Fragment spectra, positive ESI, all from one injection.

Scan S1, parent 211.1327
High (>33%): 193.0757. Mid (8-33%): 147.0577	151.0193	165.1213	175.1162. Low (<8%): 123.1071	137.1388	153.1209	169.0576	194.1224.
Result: The ion is C12H19O3+. This scan alone may not settle the call. Much of the strong signal is not assigned to this ion. Retention time: 5.6 min.

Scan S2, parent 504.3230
High (>33%): 375.1725 [C21H28O4P+]	431.2345 [C25H36O4P+ loss of C4H11N]. Mid (8-33%): 487.2971 [C29H44O4P+ loss of NH3]. Low (<8%): 319.1097 [C17H20O4P+]	504.3216 [C29H47NO4P+ precursor].
Result: Tentative composition C29H47NO4P+. Estimated probability 0.59. Retention time: 6.2 min.
Ranked candidates for C29H43O4P [M+NH4]+: CC(C)(C)c1cc2c(c(C(C)(C)C)c1)OP(=O)(O)Oc1c(cc(C(C)(C)C)cc1C(C)(C)C)C2 (0.47); something else (0.53)

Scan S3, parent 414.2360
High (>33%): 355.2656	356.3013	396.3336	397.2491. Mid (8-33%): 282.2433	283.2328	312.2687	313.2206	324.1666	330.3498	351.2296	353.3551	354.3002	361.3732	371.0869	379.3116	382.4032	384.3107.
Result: Tentative composition C21H33N3NaO4+. Another ion of the same compound would help confirm this. Retention time: 6.5 min.

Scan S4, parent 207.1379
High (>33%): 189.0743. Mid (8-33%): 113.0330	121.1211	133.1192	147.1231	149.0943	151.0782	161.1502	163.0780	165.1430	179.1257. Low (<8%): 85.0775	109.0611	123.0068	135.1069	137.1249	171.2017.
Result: The ion is C13H19O2+. This scan alone may not settle the call. Much of the strong signal is not assigned to this ion. Retention time: 5.6 min.

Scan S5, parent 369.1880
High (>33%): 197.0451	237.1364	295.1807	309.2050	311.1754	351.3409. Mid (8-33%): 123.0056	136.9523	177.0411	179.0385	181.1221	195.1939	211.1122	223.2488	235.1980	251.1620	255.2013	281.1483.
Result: Tentative composition C17H30NaO7+. This scan alone may not settle the call. Much of the strong signal is not assigned to this ion. Retention time: 5.5 min.

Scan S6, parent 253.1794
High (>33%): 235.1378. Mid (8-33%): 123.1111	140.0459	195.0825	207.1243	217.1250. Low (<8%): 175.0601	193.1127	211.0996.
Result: The ion is C15H25O3+. This scan alone may not settle the call. Much of the strong signal is not assigned to this ion. Retention time: 5.8 min.

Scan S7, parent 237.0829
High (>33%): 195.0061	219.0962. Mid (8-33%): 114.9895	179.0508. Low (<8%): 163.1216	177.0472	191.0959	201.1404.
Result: Likely calcium adduct ion: CaC8H21O3S+. This scan alone may not settle the call. Estimated probability 0.86. Retention time: 6.1 min.

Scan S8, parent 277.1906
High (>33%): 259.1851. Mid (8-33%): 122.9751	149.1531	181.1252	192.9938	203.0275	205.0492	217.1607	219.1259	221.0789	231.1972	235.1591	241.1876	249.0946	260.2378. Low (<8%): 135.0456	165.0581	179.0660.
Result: Tentative composition C16H25N2O2+. Much of the strong signal is not assigned to this ion. Retention time: 6.3 min.

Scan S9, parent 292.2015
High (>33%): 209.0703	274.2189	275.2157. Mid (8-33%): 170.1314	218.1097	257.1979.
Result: Tentative composition C16H26N3O2+. This scan alone may not settle the call. Much of the strong signal is not assigned to this ion. Retention time: 5.8 min.

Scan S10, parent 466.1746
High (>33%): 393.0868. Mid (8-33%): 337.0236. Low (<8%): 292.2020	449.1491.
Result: Formula: undetermined. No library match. Retention time: 6.5 min.

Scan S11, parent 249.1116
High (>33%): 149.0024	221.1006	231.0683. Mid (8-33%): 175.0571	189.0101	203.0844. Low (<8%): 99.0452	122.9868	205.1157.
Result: The ion is C14H17O4+. This scan alone may not settle the call. Much of the strong signal is not assigned to this ion. Retention time: 5.7 min.

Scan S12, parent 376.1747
High (>33%): 359.1732 [C20H25NO5+•]. Mid (8-33%): 320.1325. Low (<8%): 319.1205	358.3312.
Result: Tentative composition C20H26NO6+. This scan alone may not settle the call. Estimated probability 0.69. Retention time: 6.0 min.

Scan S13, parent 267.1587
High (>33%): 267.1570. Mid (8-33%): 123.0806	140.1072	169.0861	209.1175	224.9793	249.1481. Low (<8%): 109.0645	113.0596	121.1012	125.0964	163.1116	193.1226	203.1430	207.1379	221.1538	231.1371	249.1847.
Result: Precursor loses H2O to 249.1481, CH2O2 to 221.1538, CH2O2 + H2O to 203.1430, C6H10O4 to 121.1012. Low-mass fragments fit 125.0964 C8H13O+, 123.0806 C8H11O+, 121.1012 C9H13+. Formula: undetermined. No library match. Retention time: 5.4 min.

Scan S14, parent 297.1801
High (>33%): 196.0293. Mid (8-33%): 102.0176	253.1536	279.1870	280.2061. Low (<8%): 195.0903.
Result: The ion is C15H25N2O4+. This scan alone may not settle the call. Much of the strong signal is not assigned to this ion. Retention time: 6.6 min.

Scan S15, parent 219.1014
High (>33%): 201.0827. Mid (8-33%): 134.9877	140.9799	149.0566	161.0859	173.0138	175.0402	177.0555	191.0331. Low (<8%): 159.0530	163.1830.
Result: The ion is C13H15O3+. This scan alone may not settle the call. Much of the strong signal is not assigned to this ion. Retention time: 6.4 min.

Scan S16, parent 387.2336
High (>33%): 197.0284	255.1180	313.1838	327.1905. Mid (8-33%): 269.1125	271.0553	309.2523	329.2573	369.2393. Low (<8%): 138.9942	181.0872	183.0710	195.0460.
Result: Tentative composition C18H36NaO7+. This scan alone may not settle the call. Much of the strong signal is not assigned to this ion. Retention time: 5.4 min.

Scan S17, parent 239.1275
High (>33%): 127.0727	193.0862 [C11H13O3+ loss of C2H6O]. Mid (8-33%): 109.1012 [C8H13+]	113.0598 [C6H9O2+]	123.0804 [C8H11O+]	123.1166 [C9H15+]	137.0962 [C9H13O+]	149.0598 [C9H9O2+ loss of C4H10O2]	163.1481	167.0704 [C9H11O3+ loss of C4H8O]	211.0970 [C11H15O4+ loss of C2H4]	220.1420	221.1414	221.1592	239.1298 [C13H19O4+ precursor]. Low (<8%): 133.0859 [C6H13O3+]	150.0635	163.1114 [C11H15O+ loss of C2H4O3].
Result: Likely formula C13H18O4 ([M+H]+, ion C13H19O4+). Estimated probability 0.73. Retention time: 6.6 min.

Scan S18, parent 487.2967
High (>33%): 375.1723 [C21H28O4P+]. Mid (8-33%): 319.1094 [C17H20O4P+]	431.2349 [C25H36O4P+ loss of C4H8].
Result: [M+H]+ of C29H43O4P; best candidate, uncertain: CC(C)(C)c1cc2c(c(C(C)(C)C)c1)OP(=O)(O)Oc1c(cc(C(C)(C)C)cc1C(C)(C)C)C2. Estimated probability 0.52. Retention time: 5.7 min.
Ranked candidates for C29H43O4P [M+H]+: CC(C)(C)c1cc2c(c(C(C)(C)C)c1)OP(=O)(O)Oc1c(cc(C(C)(C)C)cc1C(C)(C)C)C2 (0.52); something else (0.48)

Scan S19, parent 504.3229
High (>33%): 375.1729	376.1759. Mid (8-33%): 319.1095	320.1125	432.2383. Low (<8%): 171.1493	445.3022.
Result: Tentative composition C29H47NO4P+. Another ion of the same compound would help confirm this. Much of the strong signal is not assigned to this ion. Retention time: 5.6 min.

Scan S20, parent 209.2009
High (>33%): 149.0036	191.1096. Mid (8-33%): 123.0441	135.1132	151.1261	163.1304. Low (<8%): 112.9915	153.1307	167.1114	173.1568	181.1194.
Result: Formula: undetermined. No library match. Retention time: 5.7 min.

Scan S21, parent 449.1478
High (>33%): 337.0240 [C11H15O8P2+]	393.0868 [C15H23O8P2+ loss of C4H8]. Mid (8-33%): 260.9924 [C5H11O8P2+]	449.1490 [C19H31O8P2+ precursor].
Result: Tentative composition C19H31O8P2+. This scan alone may not settle the call. Estimated probability 0.71. Retention time: 6.4 min.
Ranked candidates for C19H30O8P2 [M+H]+: CC(C)(C)c1ccc(OP2(=O)OCC3(COP(=O)(O)OC3)CO2)c(C(C)(C)C)c1 (0.32); something else (0.68)

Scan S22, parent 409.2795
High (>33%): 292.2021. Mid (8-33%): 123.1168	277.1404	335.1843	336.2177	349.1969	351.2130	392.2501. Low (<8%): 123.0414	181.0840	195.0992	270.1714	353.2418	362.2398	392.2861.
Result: Candidate ion formulas, none certain: C21H37N4O4+ 0.80. Under C21H37N4O4+: peaks explained: 336.2177 C19H30NO4+, 292.2021 C16H26N3O2+, 270.1714 C14H24NO4+, 123.1168 C9H15+. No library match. Retention time: 6.2 min.

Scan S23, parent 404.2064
High (>33%): 304.2041 [C19H28O3+•]	360.1812 [C20H26NO5+ loss of C2H4O]	387.2080. Mid (8-33%): 342.3242	347.3127	359.2381	388.3039. Low (<8%): 137.1301	197.1392	235.0959 [C13H15O4+]	254.1010	267.1560	298.8990	303.3473	345.2400.
Result: Tentative composition C22H30NO6+. This scan alone may not settle the call. Estimated probability 0.88. Retention time: 5.3 min.

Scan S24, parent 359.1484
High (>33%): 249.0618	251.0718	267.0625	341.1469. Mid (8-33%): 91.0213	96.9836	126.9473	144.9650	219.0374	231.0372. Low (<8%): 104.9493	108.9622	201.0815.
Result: Tentative composition C20H23O6+. This scan alone may not settle the call. Much of the strong signal is not assigned to this ion. Retention time: 6.1 min.

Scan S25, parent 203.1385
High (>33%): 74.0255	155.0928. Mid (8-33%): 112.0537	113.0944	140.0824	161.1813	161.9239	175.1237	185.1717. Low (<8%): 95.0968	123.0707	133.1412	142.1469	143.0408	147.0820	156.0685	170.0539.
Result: Tentative composition C9H19N2O3+. This scan alone may not settle the call. Much of the strong signal is not assigned to this ion. Retention time: 6.1 min.

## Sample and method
Organism or sample type: Homo sapiens
MS platform: LTQ Orbitrap Velos
Sample metadata: method: lipidomics, positive mode; treatment: MERS-CoV delta16 mutant infection; material: Calu-3 2B4 cells; time: 7 hours
Data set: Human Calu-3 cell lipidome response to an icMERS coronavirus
